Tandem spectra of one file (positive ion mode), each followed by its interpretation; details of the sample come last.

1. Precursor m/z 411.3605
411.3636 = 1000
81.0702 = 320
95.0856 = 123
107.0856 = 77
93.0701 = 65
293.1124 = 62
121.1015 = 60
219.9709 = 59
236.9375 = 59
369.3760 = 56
Likely formula C29H46O ([M+H]+, ion C29H47O+). A better scan would help confirm this. (p = 0.74). Retention 17 s.
Possible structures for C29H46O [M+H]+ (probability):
- 4,4-Dimethylcholesta-8,14,24-trienol, CC(C)=CCCC(C)C1CC=C2C3=C(CCC21C)C1(C)CCC(O)C(C)(C)C1CC3 (0.26)
- C=C1C(=O)CC2CCC3(C)C4CCC5(C)C(C(C)CCCC(C)C)CCC5C4CC123 (0.09)
- Calysterol, CC(C)C1=C(CC(C)C2CCC3C4CC=C5CC(O)CCC5(C)C4CCC23C)C1C (0.07)
- CC1=C(C(C)C)C1CC(C)C1CCC2C3CC=C4CC(O)CCC4(C)C3CCC12C (0.04)
- none of these (0.54)
Assigned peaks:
- 411.3636 C29H47O+ (precursor)
- 107.0856 C8H11+
- 95.0856 C7H11+
- 93.0701 C7H9+
- 81.0702 C6H9+

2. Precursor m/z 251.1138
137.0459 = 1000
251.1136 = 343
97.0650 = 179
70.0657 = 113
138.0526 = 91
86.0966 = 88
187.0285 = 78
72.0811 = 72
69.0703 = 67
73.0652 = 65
Likely formula C11H14N4O3 ([M+H]+, ion C11H15N4O3+). (p = 0.88). Retention 42 s.
Possible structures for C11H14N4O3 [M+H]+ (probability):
- O=C(O)CCCCCn1cnc2c(=O)[nH]cnc21 (in silico) (0.18)
- Aristeromycin M, CC1CC(n2cnc3c(=O)[nH]cnc32)C(O)C1O (0.06)
- none of these (0.76)
Assigned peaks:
- 251.1136 C11H15N4O3+ (precursor)
- 137.0459 C5H5N4O+
- 97.0650 C6H9O+
- 86.0966 C5H12N+
- 73.0652 C4H9O+
- 72.0811 C4H10N+
- 70.0657 C4H8N+
- 69.0703 C5H9+

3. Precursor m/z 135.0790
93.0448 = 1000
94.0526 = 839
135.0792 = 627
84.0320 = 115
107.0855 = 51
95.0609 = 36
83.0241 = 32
By mass alone: 107.0855 C8H11+, 93.0448 C5H5N2+. No confident formula. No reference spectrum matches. Retention 3 s.

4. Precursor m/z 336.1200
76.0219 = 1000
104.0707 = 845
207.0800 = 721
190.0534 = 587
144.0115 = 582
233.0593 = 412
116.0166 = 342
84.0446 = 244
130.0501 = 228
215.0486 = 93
Likely Glutathione ethyl ester, CCOC(=O)CNC(=O)C(CS)NC(=O)CCC(N)C(=O)O or a close isomer (C12H21N3O6S, [M+H]+). Likely class: Carboxylic acids and derivatives. (p = 0.71). Retention 37 s.
Possible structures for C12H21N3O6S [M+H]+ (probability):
- Glutathione ethyl ester, CCOC(=O)CNC(=O)C(CS)NC(=O)CCC(N)C(=O)O (0.71)
- none of these (0.29)
Assigned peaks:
- 233.0593 C8H13N2O4S+
- 215.0486 C8H11N2O3S+
- 207.0800 C7H15N2O3S+
- 190.0534 C7H12NO3S+
- 144.0115 C5H6NO2S+
- 130.0501 C5H8NO3+
- 116.0166 C4H6NOS+
- 104.0707 C4H10NO2+
- 84.0446 C4H6NO+
- 76.0219 C2H6NS+

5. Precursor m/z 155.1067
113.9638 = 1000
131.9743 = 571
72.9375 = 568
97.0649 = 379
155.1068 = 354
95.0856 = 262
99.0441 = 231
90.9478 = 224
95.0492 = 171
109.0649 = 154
Likely formula C9H14O2 ([M+H]+, ion C9H15O2+). Much of the strong signal is not assigned to this ion. Retention 38 s.

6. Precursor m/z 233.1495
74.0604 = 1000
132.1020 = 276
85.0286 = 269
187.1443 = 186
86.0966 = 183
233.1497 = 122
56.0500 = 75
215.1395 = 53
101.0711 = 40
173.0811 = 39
Likely formula C10H20N2O4 ([M+H]+, ion C10H21N2O4+). Likely class: Carboxylic acids and derivatives. (p = 0.98). Retention 35 s.
Possible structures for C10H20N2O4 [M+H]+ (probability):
- Threonylleucine, CC(C)CC(NC(=O)C(N)C(C)O)C(=O)O (0.30)
- Thr-Ile, CCC(C)C(NC(=O)C(N)C(C)O)C(=O)O (0.10)
- none of these (0.60)
Assigned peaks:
- 233.1497 C10H21N2O4+ (precursor)
- 215.1395 C10H19N2O3+
- 187.1443 C9H19N2O2+
- 132.1020 C6H14NO2+
- 101.0711 C4H9N2O+
- 86.0966 C5H12N+
- 85.0286 C4H5O2+
- 74.0604 C3H8NO+
- 56.0500 C3H6N+

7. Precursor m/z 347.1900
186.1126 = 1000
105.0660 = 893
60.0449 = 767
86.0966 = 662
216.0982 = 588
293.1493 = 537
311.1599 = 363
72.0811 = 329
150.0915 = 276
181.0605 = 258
Best ion formula, uncertain: C14H27N4O6+. A better scan would help confirm this. (p = 0.52). Retention 39 s.
Assigned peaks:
- 216.0982 C8H14N3O4+
- 186.1126 C9H16NO3+
- 181.0605 C8H9N2O3+
- 150.0915 C9H12NO+
- 105.0660 C3H9N2O2+
- 86.0966 C5H12N+
- 72.0811 C4H10N+
- 60.0449 C2H6NO+

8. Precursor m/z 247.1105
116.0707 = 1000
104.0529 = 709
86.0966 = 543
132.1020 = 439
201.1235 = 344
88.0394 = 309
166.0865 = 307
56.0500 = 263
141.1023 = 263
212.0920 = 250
[M+H]+ of C10H18N2O3S; a weak lead is Methionylproline, CSCCC(N)C(=O)N1CCCC1C(=O)O or something close to it. Likely class: Carboxylic acids and derivatives. (p = 0.69). Retention 38 s.
Possible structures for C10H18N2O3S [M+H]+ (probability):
- Methionylproline, CSCCC(N)C(=O)N1CCCC1C(=O)O (0.69)
- none of these (0.31)
Assigned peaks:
- 201.1235 C9H17N2O3+
- 166.0865 C9H12NO2+
- 141.1023 C7H13N2O+
- 132.1020 C6H14NO2+
- 116.0707 C5H10NO2+
- 104.0529 C4H10NS+
- 88.0394 C3H6NO2+
- 86.0966 C5H12N+
- 56.0500 C3H6N+

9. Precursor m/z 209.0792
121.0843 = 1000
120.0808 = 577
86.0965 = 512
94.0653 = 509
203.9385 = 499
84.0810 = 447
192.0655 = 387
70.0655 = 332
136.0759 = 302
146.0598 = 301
By mass alone: 70.0655 C4H8N+. Commonly read as 70.0655 (proline immonium), though other structures fit. No confident formula. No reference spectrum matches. Retention 32 s.

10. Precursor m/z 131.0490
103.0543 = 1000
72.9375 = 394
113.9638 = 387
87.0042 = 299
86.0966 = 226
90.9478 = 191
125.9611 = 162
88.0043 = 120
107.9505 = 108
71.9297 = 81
Neutral losses: CO to 103.0543. By mass alone: 103.0543 C8H7+. No confident formula. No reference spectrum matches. Retention 32 s.

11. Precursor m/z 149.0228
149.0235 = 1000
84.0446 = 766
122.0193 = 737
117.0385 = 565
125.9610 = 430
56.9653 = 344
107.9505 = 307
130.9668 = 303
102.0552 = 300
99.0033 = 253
Best ion formula, uncertain: C8H5O3+. May be an in-source fragment. Much of the strong signal is not assigned to this ion. Retention 42 s.

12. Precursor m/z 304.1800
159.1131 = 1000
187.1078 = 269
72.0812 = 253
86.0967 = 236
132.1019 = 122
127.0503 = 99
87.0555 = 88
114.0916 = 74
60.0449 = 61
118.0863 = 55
By mass alone: 127.0503 C5H7N2O2+, 118.0863 C5H12NO2+, 87.0555 C3H7N2O+, 86.0967 C5H12N+, 72.0812 C4H10N+, 60.0449 C2H6NO+. Commonly read as 86.0967 (leucine or isoleucine immonium), though other structures fit. No confident formula. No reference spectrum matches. Retention 42 s.

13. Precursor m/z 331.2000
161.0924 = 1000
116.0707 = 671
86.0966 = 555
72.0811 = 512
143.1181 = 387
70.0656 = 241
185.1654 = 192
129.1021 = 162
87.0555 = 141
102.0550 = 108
Likely formula C14H26N4O5 ([M+H]+, ion C14H27N4O5+). (p = 0.71). Retention 39 s.
Assigned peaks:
- 185.1654 C10H21N2O+
- 161.0924 C6H13N2O3+
- 143.1181 C7H15N2O+
- 129.1021 C6H13N2O+
- 116.0707 C5H10NO2+
- 102.0550 C4H8NO2+
- 87.0555 C3H7N2O+
- 86.0966 C5H12N+
- 72.0811 C4H10N+
- 70.0656 C4H8N+

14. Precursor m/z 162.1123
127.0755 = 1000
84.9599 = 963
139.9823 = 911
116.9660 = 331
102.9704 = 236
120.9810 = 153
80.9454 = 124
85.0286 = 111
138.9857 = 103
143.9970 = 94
Likely formula C7H12O3 ([M+NH4]+, ion C7H16NO3+). Much of the strong signal is not assigned to this ion. Retention 40 s.

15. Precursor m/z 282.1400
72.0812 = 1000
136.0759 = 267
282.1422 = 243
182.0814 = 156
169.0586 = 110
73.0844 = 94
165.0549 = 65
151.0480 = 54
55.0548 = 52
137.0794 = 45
By mass alone: 72.0812 C4H10N+, 55.0548 C4H7+. No confident formula. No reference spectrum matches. Retention 37 s.

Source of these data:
Organism or sample type: Homo sapiens
Mass spectrometer: Q Exactive
Preparation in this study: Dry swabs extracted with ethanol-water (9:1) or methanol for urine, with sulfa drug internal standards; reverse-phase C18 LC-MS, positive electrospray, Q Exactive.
Method: C18 positive ESI, Q Exactive
Material: vagina
Clinical group: healthy
Extract: ethanol-water (9:1)
Study: Amerindians UrbanizationGradient
